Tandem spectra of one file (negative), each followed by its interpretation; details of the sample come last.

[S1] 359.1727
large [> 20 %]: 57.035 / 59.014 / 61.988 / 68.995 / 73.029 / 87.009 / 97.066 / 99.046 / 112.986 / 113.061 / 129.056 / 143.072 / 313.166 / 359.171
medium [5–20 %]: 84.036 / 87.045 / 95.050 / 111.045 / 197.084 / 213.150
Mass differences fit CH2O2 to 313.166. Small ions: 143.072 C7H11O3-, 129.056 C6H9O3-, 113.061 C6H9O2-, 111.045 C6H7O2-, 99.046 C5H7O2-, 97.066 C6H9O-, 95.050 C6H7O-, 87.045 C4H7O2-, 87.009 C3H3O3-, 59.014 C2H3O2-, 57.035 C3H5O-. The spectrum may be mixed. RT = 2.0 min Collision energy 28.

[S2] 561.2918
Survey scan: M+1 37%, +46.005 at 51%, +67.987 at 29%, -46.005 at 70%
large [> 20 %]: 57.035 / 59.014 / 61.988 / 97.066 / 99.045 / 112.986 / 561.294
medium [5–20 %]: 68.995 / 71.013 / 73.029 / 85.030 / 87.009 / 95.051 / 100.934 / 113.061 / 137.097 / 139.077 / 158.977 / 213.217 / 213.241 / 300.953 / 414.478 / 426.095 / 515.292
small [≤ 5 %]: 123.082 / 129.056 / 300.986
Small ions: 137.097 C9H13O-, 113.061 C6H9O2-, 99.045 C5H7O2-, 97.066 C6H9O-, 95.051 C6H7O-, 87.009 C3H3O3-, 85.030 C4H5O2-, 73.029 C3H5O2-, 59.014 C2H3O2-, 57.035 C3H5O-. RT = 1.9 min Collision energy 28.

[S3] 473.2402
large [> 20 %]: 57.035 [C3H5O-] / 59.014 [C2H3O2-] / 61.988 / 68.995 / 87.009 [C3H3O3-] / 97.066 [C6H9O-] / 99.045 [C5H7O2-] / 112.986 / 113.061 [C6H9O2-] / 213.172 / 427.235 [C22H35O8- loss of CH2O2]
medium [5–20 %]: 71.013 / 73.029 [C3H5O2-] / 85.029 [C4H5O2-] / 87.045 [C4H7O2-] / 95.050 [C6H7O-] / 111.045 [C6H7O2-] / 125.097 [C8H13O-] / 127.040 [C6H7O3-] / 129.056 [C6H9O3-] / 137.061 [C8H9O2-] / 143.071 [C7H11O3-] / 162.953 / 169.087 [C9H13O3-] / 196.782 / 213.197 / 222.156 / 243.124 [C12H19O5-] / 247.170 / 291.161 [C17H23O4-] / 300.967 / 343.194 / 405.265
Tentative composition C23H37O10-. Confidence 0.81. The spectrum may be mixed. RT = 2.0 min Collision energy 28.

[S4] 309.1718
large [> 20 %]: 59.014 [C2H3O2-] / 209.155 [C13H21O2-] / 309.172 [C17H25O5- (precursor)]
medium [5–20 %]: 111.046 [C6H7O2-] / 152.084 [C9H12O2-•] / 155.035 [C7H7O4-] / 213.962 / 247.169 / 265.181 [C16H25O3- loss of CO2] / 291.196
small [≤ 5 %]: 50.966 / 57.035 [C3H5O-] / 96.961 / 101.061 [C5H9O2-] / 118.007 / 139.040 [C7H7O3-] / 139.076 [C8H11O2-] / 140.050 / 158.979 / 185.118 [C10H17O3-] / 190.100 [C12H14O2-•] / 195.102 [C11H15O3-] / 208.112 / 221.191 [C15H25O- loss of C2O4] / 252.099 / 265.209 / 291.161 [C17H23O4- loss of H2O] / 300.956 / 301.952
Ion formula C17H25O5-; adduct and structure open. A better scan would help confirm this. Confidence 0.91. The spectrum may be mixed. RT = 2.0 min Collision energy 28.

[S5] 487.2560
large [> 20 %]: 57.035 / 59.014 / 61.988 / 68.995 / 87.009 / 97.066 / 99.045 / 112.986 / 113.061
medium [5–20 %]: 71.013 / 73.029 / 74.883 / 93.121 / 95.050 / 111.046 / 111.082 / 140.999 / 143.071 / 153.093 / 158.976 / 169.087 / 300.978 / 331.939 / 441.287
Small ions: 143.071 C7H11O3-, 113.061 C6H9O2-, 111.082 C7H11O-, 111.046 C6H7O2-, 99.045 C5H7O2-, 97.066 C6H9O-, 95.050 C6H7O-, 87.009 C3H3O3-, 59.014 C2H3O2-, 57.035 C3H5O-. The spectrum may be mixed. RT = 2.0 min Collision energy 28.

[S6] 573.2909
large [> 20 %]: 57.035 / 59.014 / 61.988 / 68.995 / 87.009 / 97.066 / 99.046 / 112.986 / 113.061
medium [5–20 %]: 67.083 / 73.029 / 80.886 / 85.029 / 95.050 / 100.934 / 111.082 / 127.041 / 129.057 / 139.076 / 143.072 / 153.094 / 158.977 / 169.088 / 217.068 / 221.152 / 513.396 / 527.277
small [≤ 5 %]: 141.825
Small ions: 127.041 C6H7O3-, 113.061 C6H9O2-, 111.082 C7H11O-, 99.046 C5H7O2-, 97.066 C6H9O-, 95.050 C6H7O-, 87.009 C3H3O3-, 85.029 C4H5O2-, 59.014 C2H3O2-, 57.035 C3H5O-. The spectrum may be mixed. RT = 1.9 min Collision energy 28.

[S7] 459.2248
large [> 20 %]: 57.035 [C3H5O-] / 59.014 [C2H3O2-] / 61.988 / 68.995 / 71.013 [C3H3O2-] / 73.029 [C3H5O2-] / 87.009 [C3H3O3-] / 95.051 [C6H7O-] / 97.066 [C6H9O-] / 99.045 [C5H7O2-] / 112.986 / 113.061 [C6H9O2-] / 413.258 / 459.221 [C22H35O10- (precursor)]
medium [5–20 %]: 83.050 [C5H7O-] / 85.030 [C4H5O2-] / 87.045 [C4H7O2-] / 89.025 [C3H5O3-] / 105.986 / 109.065 [C7H9O-] / 111.045 [C6H7O2-] / 127.076 [C7H11O2-] / 137.098 [C9H13O-] / 143.071 [C7H11O3-] / 153.092 [C9H13O2-] / 223.134 [C13H19O3-] / 246.789 / 300.950 / 300.982 / 314.364
Tentative composition C22H35O10-. The call may need more than this one scan. Confidence 0.63. The spectrum may be mixed. RT = 1.9 min Collision energy 28.

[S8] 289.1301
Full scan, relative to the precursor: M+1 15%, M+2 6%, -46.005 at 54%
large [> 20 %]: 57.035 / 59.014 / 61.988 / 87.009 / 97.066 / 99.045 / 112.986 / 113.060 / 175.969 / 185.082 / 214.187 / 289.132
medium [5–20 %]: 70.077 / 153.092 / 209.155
Small ions: 99.045 C5H7O2-, 97.066 C6H9O-, 87.009 C3H3O3-, 59.014 C2H3O2-, 57.035 C3H5O-. RT = 2.0 min Collision energy 28.

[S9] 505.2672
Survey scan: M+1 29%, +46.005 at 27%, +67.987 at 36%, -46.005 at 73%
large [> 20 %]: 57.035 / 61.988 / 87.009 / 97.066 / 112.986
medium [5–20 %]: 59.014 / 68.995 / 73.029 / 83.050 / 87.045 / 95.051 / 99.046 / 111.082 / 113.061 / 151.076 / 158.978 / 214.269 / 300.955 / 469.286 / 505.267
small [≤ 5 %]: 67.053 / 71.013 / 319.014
Small ions: 113.061 C6H9O2-, 111.082 C7H11O-, 99.046 C5H7O2-, 97.066 C6H9O-, 95.051 C6H7O-, 87.045 C4H7O2-, 87.009 C3H3O3-, 83.050 C5H7O-, 59.014 C2H3O2-, 57.035 C3H5O-. RT = 2.0 min Collision energy 28.

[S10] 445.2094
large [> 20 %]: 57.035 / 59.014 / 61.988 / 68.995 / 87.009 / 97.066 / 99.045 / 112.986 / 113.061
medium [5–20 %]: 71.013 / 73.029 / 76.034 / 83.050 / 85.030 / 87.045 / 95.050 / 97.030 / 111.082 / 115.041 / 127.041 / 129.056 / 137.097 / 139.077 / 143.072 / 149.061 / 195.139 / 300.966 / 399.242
Small ions: 143.072 C7H11O3-, 137.097 C9H13O-, 129.056 C6H9O3-, 115.041 C5H7O3-, 113.061 C6H9O2-, 111.082 C7H11O-, 99.045 C5H7O2-, 97.066 C6H9O-, 97.030 C5H5O2-, 95.050 C6H7O-, 87.045 C4H7O2-, 87.009 C3H3O3-, 85.030 C4H5O2-, 83.050 C5H7O-, 59.014 C2H3O2-, 57.035 C3H5O-. The spectrum may be mixed. RT = 1.9 min Collision energy 28.

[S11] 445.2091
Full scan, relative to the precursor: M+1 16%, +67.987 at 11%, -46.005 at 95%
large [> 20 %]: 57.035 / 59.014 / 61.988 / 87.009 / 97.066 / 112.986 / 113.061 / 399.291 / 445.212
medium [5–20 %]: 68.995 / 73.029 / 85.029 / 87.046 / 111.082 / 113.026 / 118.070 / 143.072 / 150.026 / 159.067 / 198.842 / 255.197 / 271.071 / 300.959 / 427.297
Small ions: 159.067 C7H11O4-, 143.072 C7H11O3-, 113.061 C6H9O2-, 111.082 C7H11O-, 97.066 C6H9O-, 87.046 C4H7O2-, 87.009 C3H3O3-, 85.029 C4H5O2-, 59.014 C2H3O2-, 57.035 C3H5O-. RT = 2.0 min Collision energy 28.

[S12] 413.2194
large [> 20 %]: 57.035 [C3H5O-] / 59.014 [C2H3O2-] / 61.988 / 68.995 / 73.029 [C3H5O2-] / 87.009 [C3H3O3-] / 97.066 [C6H9O-] / 99.045 [C5H7O2-] / 112.986 / 113.061 [C6H9O2-] / 125.061 [C7H9O2-] / 143.072 [C7H11O3-] / 300.961 / 367.221
medium [5–20 %]: 56.028 / 65.922 / 71.013 [C3H3O2-] / 83.050 [C5H7O-] / 85.029 [C4H5O2-] / 89.025 [C3H5O3-] / 99.927 / 111.045 [C6H7O2-] / 111.082 [C7H11O-] / 125.097 [C8H13O-] / 127.040 [C6H7O3-] / 137.097 [C9H13O-] / 139.076 [C8H11O2-] / 160.159 / 171.103 [C9H15O3-] / 213.150 [C12H21O3-] / 271.089 / 319.346 / 323.224 [C19H31O4- loss of C2H2O4] / 353.236
Tentative composition C21H33O8-. Another ion of the same compound would help confirm this. Confidence 0.69. The spectrum may be mixed. RT = 1.9 min Collision energy 28.

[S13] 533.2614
large [> 20 %]: 57.035 [C3H5O-] / 59.014 [C2H3O2-] / 61.988 / 97.066 [C6H9O-] / 99.046 [C5H7O2-] / 112.986 / 113.061 [C6H9O2-]
medium [5–20 %]: 68.995 / 71.013 [C3H3O2-] / 73.029 / 87.009 [C3H3O3-] / 87.045 [C4H7O2-] / 95.051 [C6H7O-] / 111.046 [C6H7O2-] / 137.061 [C8H9O2-] / 300.970 / 487.253
small [≤ 5 %]: 121.066 [C8H9O-] / 143.072 [C7H11O3-] / 151.076 [C9H11O2-] / 155.071 / 158.978 [CH3O9-] / 162.837
Tentative composition C25H41O12-. Another ion of the same compound would help confirm this. Confidence 0.77. The spectrum may be mixed. RT = 1.9 min Collision energy 28.

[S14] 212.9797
large [> 20 %]: 168.990 [C3F7- loss of CO2]
medium [5–20 %]: 139.113 / 151.113 / 169.124 / 177.904
small [≤ 5 %]: 57.035 / 59.014 / 83.050 / 85.029 / 87.009 / 118.924 / 123.082 / 123.878 / 123.948 / 125.060 / 125.098 / 151.076 / 153.093 / 166.994 / 167.108 / 169.027 / 169.088 / 195.103 / 197.993
Likely PFBA, O=C(O)C(F)(F)C(F)(F)C(F)(F)F or a close isomer (C4HF7O2, [M-H]-). Class: Alkyl halides. Confidence 0.83. The spectrum may be mixed. RT = 2.1 min Collision energy 28.
Ranked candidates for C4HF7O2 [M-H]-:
  PFBA, O=C(O)C(F)(F)C(F)(F)C(F)(F)F: 0.48
  none of these: 0.52

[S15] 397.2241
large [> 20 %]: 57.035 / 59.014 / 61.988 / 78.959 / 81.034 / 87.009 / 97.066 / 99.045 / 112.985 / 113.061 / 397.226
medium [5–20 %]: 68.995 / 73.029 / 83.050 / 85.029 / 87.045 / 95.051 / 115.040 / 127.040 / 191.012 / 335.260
Small ions: 127.040 C6H7O3-, 115.040 C5H7O3-, 113.061 C6H9O2-, 99.045 C5H7O2-, 97.066 C6H9O-, 95.051 C6H7O-, 87.045 C4H7O2-, 87.009 C3H3O3-, 85.029 C4H5O2-, 59.014 C2H3O2-, 57.035 C3H5O-. The spectrum may be mixed. RT = 1.9 min Collision energy 28.

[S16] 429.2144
large [> 20 %]: 57.035 [C3H5O-] / 59.014 [C2H3O2-] / 61.988 / 71.013 / 73.029 [C3H5O2-] / 79.957 / 85.029 [C4H5O2-] / 87.009 [C3H3O3-] / 97.066 [C6H9O-] / 99.045 [C5H7O2-] / 112.986 / 113.061 [C6H9O2-] / 213.149 [C12H21O3-] / 315.054 / 316.061 / 383.248
medium [5–20 %]: 68.995 / 83.050 [C5H7O-] / 87.045 [C4H7O2-] / 89.025 [C3H5O3-] / 95.051 [C6H7O-] / 111.045 [C6H7O2-] / 111.082 [C7H11O-] / 127.040 [C6H7O3-] / 127.076 [C7H11O2-] / 137.097 [C9H13O-] / 139.077 [C8H11O2-] / 199.097 / 216.981 / 221.118 [C13H17O3-] / 230.997 / 247.170 [C16H23O2-] / 251.128 [C14H19O4-] / 255.197 [C15H27O3-] / 300.963 / 330.080
Tentative composition C21H33O9-. Another ion of the same compound would help confirm this. Confidence 0.58. The spectrum may be mixed. RT = 2.0 min Collision energy 28.

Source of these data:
Organism or sample type: Mus musculus
Instrument: Thermo Q Exactive HF hybrid Orbitrap
This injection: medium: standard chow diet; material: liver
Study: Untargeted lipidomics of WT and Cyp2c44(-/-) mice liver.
